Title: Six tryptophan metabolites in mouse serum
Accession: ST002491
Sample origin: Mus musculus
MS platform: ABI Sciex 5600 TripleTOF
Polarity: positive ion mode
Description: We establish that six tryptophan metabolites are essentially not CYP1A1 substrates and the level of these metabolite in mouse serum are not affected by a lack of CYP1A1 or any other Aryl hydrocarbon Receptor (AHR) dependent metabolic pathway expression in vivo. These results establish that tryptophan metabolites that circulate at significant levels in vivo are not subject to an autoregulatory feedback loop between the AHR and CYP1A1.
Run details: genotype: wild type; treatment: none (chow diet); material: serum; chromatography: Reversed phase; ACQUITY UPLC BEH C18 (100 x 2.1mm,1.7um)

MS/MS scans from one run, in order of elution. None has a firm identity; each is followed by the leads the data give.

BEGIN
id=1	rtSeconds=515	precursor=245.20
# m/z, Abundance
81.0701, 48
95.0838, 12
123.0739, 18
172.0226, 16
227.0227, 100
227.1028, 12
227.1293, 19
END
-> Likely inorganic or metal-containing ion. This scan alone may not settle the call.

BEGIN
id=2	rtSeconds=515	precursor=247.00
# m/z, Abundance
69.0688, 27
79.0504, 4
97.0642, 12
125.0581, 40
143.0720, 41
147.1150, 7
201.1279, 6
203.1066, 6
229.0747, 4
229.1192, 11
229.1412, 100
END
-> Likely inorganic or metal-containing ion. This scan alone may not settle the call.

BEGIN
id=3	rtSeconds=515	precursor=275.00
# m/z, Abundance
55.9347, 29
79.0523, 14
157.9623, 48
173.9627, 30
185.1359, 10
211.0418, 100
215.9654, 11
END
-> Likely inorganic or metal-containing ion. This scan alone may not settle the call.

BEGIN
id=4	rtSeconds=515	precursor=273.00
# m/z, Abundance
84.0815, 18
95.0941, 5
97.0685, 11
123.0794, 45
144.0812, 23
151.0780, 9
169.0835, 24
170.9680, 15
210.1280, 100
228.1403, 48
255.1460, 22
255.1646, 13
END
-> Likely inorganic or metal-containing ion. This scan alone may not settle the call.

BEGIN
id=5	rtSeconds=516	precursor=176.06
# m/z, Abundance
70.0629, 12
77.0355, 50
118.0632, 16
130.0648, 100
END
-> Likely inorganic or metal-containing ion. This scan alone may not settle the call.

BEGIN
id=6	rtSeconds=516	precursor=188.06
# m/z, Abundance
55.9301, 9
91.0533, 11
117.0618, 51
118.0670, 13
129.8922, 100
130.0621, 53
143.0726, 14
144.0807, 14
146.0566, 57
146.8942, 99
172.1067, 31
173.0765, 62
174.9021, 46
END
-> Likely inorganic or metal-containing ion. This scan alone may not settle the call.

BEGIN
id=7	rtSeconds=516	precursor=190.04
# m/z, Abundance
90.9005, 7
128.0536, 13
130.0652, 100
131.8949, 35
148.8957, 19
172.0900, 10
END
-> Likely inorganic or metal-containing ion. This scan alone may not settle the call.

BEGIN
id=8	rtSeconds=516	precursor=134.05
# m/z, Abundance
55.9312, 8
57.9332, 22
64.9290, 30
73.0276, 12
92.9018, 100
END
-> Likely inorganic or metal-containing ion. This scan alone may not settle the call.
